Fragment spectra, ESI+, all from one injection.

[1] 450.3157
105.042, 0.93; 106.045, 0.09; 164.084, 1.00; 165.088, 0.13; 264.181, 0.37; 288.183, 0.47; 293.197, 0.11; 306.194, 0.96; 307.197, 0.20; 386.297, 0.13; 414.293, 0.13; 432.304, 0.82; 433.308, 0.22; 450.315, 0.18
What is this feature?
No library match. No confident formula. Losses from the precursor: H2O to 432.304, 2 H2O to 414.293, CH2O2 + H2O to 386.297. RT 3.9 min.

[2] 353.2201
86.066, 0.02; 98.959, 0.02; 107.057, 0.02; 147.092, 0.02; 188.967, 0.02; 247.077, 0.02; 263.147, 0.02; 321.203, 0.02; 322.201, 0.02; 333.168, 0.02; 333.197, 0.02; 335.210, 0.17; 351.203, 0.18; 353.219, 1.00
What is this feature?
Best ion formula, uncertain: C20H30N2NaO2+. This scan alone may not settle the call. RT 4.1 min.

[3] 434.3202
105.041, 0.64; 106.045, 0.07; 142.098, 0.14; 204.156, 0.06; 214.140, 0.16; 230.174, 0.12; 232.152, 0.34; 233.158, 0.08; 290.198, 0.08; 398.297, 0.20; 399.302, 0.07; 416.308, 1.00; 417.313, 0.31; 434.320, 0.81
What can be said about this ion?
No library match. No confident formula. Losses from the precursor: H2O to 416.308, 2 H2O to 398.297. RT 4.1 min.

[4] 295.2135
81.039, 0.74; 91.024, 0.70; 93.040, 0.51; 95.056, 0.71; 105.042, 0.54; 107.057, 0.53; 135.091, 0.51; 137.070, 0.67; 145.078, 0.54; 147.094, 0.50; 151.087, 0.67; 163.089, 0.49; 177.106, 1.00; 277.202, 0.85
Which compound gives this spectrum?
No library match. No confident formula. Losses from the precursor: H2O to 277.202. Small ions: 135.091 C8H11N2+. RT 4.2 min.

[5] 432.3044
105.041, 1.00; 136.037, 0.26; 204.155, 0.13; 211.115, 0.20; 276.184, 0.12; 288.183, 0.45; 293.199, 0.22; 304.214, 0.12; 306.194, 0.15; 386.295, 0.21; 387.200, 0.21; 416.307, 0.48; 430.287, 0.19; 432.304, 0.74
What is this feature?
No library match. No confident formula. RT 4.0 min.

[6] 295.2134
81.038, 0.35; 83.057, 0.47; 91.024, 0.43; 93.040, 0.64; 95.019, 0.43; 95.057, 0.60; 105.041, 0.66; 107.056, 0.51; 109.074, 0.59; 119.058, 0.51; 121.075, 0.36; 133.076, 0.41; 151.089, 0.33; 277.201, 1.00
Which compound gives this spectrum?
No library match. No confident formula. Small ions: 133.076 C8H9N2+. RT 4.1 min.

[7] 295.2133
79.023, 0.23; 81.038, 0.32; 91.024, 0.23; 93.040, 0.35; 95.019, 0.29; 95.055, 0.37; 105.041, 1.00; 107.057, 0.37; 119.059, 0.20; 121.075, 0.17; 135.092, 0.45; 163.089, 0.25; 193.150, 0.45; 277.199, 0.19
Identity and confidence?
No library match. No confident formula. Small ions: 135.092 C8H11N2+. RT 4.1 min.

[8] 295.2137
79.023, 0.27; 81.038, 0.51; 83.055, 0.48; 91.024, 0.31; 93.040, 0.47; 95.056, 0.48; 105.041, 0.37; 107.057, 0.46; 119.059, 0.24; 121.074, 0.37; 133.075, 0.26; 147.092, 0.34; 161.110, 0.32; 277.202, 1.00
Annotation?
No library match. No confident formula. Losses from the precursor: H2O to 277.202. Small ions: 133.075 C8H9N2+. RT 4.1 min.

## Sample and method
Organism: Leratiomyces ceres
Acquired on: impact HD
Extract: methanol
Setting: wild collected, mushroom festival, rural
Material: mushroom fruiting body tissue
Dataset: Mount Pisgah Mushrooms 2019 Samples
